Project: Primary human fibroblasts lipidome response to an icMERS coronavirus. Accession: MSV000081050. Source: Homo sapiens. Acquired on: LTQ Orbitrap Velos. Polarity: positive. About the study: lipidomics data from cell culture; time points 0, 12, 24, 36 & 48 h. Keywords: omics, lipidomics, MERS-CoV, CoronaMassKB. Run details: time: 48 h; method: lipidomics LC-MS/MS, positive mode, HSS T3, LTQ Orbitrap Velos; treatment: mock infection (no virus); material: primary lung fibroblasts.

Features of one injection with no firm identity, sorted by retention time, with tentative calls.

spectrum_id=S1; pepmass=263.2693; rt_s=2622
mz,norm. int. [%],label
132.1383,100.00,C7H18NO+ (loss of C7H17NO)
146.1541,2.02,
220.9762,2.05,
-> Best ion formula, uncertain: C14H35N2O2+. A better scan would help confirm this. (p = 0.90)

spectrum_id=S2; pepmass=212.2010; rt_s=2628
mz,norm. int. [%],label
100.1113,0.83,C6H14N+ (loss of C7H12O)
123.1165,0.64,C9H15+ (loss of C4H11NO)
141.1273,0.88,C9H17O+ (loss of C4H9N)
152.1431,0.54,C10H18N+ (loss of C3H8O)
153.1385,1.46,
154.1592,0.76,C10H20N+ (loss of C3H6O)
212.2006,100.00,C13H26NO+ precursor
-> Best ion formula, uncertain: C13H26NO+. The call may need more than this one scan. (p = 0.71)

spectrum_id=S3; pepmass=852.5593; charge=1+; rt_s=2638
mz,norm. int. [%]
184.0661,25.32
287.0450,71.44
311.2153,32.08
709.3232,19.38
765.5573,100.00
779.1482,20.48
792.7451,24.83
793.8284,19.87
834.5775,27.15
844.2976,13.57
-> Best ion formula, uncertain: C43H83NO13P+. This ion alone may not settle the call.

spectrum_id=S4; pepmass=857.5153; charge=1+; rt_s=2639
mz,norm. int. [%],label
265.0669,2.86,
282.9966,100.00,C9H9NaO7P+
575.5547,44.70,
597.5670,50.68,
615.5889,7.75,
770.7297,3.88,
772.6755,2.98,
799.7863,2.02,
-> C43H79NaO13P+; most likely C43H79O13P as [M+Na]+. No structure assigned. Class: Glycerophospholipids. A better scan would help confirm this. (p = 0.92)

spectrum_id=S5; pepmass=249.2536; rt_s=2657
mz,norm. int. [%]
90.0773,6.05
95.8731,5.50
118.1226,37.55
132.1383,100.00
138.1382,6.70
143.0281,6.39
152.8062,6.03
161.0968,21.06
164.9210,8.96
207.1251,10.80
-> By mass alone: 132.1383 C7H18NO+, 118.1226 C6H16NO+.

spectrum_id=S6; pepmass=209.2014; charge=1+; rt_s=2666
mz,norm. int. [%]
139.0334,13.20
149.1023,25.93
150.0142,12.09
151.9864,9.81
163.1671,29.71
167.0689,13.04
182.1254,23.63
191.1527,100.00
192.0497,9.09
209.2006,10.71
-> Not annotated.

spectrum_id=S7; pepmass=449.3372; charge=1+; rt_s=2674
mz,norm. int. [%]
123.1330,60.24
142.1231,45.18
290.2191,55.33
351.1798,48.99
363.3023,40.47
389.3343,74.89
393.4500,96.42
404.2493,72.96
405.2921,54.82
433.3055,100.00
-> Best ion formula, uncertain: C26H45N2O4+.

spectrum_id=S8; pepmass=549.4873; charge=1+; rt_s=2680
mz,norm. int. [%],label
95.0852,29.03,C7H11+
97.1007,14.65,C7H13+
109.1010,19.36,C8H13+
111.1169,8.53,C8H15+
121.1009,28.71,C9H13+
123.1166,18.41,C9H15+
135.1168,19.31,C10H15+
219.2105,8.80,C16H27+
313.2740,23.94,C19H37O3+
549.4870,100.00,C35H65O4+ precursor
-> C35H65O4+; most likely C35H66O5 as [M+H-H2O]+. No structure assigned. Class: Glycerolipids. (p = 0.88)

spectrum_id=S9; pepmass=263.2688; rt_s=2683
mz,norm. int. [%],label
132.1382,100.00,C7H18NO+ (loss of C7H17NO)
-> Best ion formula, uncertain: C14H35N2O2+. A better scan would help confirm this. (p = 0.74)

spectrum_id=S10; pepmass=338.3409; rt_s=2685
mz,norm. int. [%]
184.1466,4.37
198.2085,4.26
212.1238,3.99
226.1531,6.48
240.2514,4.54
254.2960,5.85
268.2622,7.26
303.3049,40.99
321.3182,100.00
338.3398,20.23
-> Best ion formula, uncertain: C22H44NO+.

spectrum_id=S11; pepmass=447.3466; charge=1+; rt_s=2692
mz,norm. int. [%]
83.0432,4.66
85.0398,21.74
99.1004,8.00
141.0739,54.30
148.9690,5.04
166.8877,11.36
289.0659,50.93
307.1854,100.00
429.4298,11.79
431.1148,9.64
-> Best ion formula, uncertain: C28H47O4+. A better scan would help confirm this. Much of the strong signal is not assigned to this ion.

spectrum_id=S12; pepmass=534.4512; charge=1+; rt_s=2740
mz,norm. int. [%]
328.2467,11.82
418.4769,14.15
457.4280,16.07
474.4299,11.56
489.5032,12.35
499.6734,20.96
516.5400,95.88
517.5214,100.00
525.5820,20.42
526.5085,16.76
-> Best ion formula, uncertain: C33H60NO4+.

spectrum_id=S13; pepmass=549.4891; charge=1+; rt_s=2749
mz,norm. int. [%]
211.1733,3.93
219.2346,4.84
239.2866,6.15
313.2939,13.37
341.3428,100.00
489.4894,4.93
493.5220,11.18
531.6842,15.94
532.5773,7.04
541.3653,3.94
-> Composition C35H65O4+; not identified further. A better scan would help confirm this.

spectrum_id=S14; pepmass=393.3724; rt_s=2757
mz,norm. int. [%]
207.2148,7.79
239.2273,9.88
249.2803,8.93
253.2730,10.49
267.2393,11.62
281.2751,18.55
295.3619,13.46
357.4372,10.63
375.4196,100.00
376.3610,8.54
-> Best ion formula, uncertain: C26H49O2+. A better scan would help confirm this. Much of the strong signal is not assigned to this ion.

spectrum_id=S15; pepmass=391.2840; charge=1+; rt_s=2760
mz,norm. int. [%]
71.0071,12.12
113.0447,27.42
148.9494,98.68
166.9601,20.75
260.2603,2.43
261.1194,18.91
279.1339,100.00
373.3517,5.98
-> Best ion formula, uncertain: C24H39O4+. A better scan would help confirm this. Much of the strong signal is not assigned to this ion.

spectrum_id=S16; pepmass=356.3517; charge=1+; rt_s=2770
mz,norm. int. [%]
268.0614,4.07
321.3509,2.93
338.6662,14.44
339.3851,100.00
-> Best ion formula, uncertain: C22H46NO2+. Much of the strong signal is not assigned to this ion.

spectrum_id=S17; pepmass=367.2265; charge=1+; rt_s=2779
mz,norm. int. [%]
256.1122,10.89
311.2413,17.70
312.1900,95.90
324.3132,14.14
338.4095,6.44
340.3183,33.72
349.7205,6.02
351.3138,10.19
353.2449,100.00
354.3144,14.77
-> Composition C24H31O3+; not identified further. A better scan would help confirm this. Much of the strong signal is not assigned to this ion.

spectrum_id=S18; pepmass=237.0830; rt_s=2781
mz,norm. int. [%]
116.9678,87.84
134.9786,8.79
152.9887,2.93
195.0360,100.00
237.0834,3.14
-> Reads as calcium adduct ion (CaC8H21O3S+). (p = 0.93)

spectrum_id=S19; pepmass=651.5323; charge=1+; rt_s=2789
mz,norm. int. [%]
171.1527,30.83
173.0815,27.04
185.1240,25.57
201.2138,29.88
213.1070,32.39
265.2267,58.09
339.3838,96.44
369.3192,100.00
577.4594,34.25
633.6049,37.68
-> Composition C43H71O4+; not identified further. A better scan would help confirm this. Much of the strong signal is not assigned to this ion.

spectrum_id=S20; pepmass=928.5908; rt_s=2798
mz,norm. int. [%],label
286.9792,100.00,C6H8O11P+
485.4271,2.80,
625.5206,4.11,C41H69O4+
647.3623,11.04,
665.6273,9.50,
767.4769,3.60,
843.7462,5.82,
868.8282,2.91,
910.5222,4.43,
911.7219,11.99,
-> Likely the lipid PI 40:6 (C49H83O13P, [M+NH4]+). (p = 0.70)

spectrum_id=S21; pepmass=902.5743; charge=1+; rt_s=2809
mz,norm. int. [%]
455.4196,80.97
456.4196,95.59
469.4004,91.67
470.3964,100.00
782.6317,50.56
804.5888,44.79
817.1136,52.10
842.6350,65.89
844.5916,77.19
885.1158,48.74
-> Best ion formula, uncertain: C47H85NO13P+.

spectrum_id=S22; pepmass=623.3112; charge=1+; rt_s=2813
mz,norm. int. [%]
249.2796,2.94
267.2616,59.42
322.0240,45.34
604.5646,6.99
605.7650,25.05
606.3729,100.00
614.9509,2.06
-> Best ion formula, uncertain: C38H43N2O6+. Much of the strong signal is not assigned to this ion.

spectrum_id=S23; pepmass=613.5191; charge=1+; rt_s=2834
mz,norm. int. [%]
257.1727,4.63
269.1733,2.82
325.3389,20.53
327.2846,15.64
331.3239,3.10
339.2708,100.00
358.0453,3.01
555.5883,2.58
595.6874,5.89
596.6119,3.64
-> Best ion formula, uncertain: C40H69O4+.

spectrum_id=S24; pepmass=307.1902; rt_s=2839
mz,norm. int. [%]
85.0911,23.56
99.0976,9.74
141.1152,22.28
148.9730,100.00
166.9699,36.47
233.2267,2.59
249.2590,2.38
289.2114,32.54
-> Composition C18H27O4+; not identified further. A better scan would help confirm this. Much of the strong signal is not assigned to this ion.

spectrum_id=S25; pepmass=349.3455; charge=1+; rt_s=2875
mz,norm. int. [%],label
95.0853,32.93,C7H11+
97.1009,34.40,C7H13+
109.1009,27.12,C8H13+
111.1166,20.04,C8H15+
121.1012,13.79,C9H13+
123.1168,18.12,C9H15+
135.1168,13.32,C10H15+
149.1324,10.96,C11H17+
331.3359,30.79,C24H43+ (loss of H2O)
349.3464,100.00,C24H45O+ precursor
-> Likely the lipid FA 24:1 (C24H46O2, [M+H-H2O]+). (p = 0.81)

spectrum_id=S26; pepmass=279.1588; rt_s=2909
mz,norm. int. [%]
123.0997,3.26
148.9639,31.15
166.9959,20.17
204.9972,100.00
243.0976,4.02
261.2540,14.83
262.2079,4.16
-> Composition C16H23O4+; not identified further. A better scan would help confirm this. Much of the strong signal is not assigned to this ion.

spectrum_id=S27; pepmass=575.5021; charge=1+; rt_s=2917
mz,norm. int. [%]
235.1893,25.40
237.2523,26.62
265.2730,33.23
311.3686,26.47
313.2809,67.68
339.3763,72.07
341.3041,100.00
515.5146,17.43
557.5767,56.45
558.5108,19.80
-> Best ion formula, uncertain: C37H67O4+.

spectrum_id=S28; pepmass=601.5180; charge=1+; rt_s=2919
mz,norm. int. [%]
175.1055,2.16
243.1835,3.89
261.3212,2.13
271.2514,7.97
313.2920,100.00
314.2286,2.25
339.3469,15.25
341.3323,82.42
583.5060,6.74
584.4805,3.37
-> Composition C39H69O4+; not identified further. A better scan would help confirm this.

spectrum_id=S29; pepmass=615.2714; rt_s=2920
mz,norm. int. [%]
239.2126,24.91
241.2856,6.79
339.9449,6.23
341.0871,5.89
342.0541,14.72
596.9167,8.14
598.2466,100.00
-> Precursor loses NH3 to 598.2466. Ranked ion formulas (unconfirmed): C23H43N4O15+ (58% of fragment height); C32H40FN2O9+ (65% of fragment height). If right, neutral C23H39N3O15, [M+NH4]+. Under C23H43N4O15+: main product ions: 598.2466 C23H40N3O15+, 239.2126 C14H27N2O+.

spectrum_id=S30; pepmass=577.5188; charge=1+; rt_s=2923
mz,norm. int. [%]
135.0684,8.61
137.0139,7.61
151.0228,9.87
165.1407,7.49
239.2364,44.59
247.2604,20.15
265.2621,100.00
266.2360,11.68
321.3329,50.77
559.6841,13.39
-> Composition C37H69O4+; not identified further. A better scan would help confirm this.

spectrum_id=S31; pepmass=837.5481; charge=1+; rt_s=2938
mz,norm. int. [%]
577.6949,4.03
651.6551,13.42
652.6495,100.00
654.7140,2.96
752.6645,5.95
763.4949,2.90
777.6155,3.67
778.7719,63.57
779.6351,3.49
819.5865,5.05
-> Best ion formula, uncertain: C46H79NO10P+. The selected precursor is its M+1 isotope peak.

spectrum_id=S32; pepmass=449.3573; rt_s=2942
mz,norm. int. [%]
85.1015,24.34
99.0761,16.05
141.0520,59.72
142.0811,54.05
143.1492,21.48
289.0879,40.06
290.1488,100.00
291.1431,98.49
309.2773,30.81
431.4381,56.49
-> By mass alone: 85.1015 C6H13+.

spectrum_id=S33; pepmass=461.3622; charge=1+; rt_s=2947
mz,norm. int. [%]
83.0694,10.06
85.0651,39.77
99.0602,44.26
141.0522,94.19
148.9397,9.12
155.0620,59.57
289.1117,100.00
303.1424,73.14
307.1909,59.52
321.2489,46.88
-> Composition C29H49O4+; not identified further. A better scan would help confirm this. Much of the strong signal is not assigned to this ion.

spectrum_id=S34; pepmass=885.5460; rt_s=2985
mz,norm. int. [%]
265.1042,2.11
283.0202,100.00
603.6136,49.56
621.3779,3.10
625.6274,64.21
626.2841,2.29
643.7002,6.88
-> C45H83NaO13P+; most likely C45H83O13P as [M+Na]+. No structure assigned. A better scan would help confirm this. (p = 0.81)
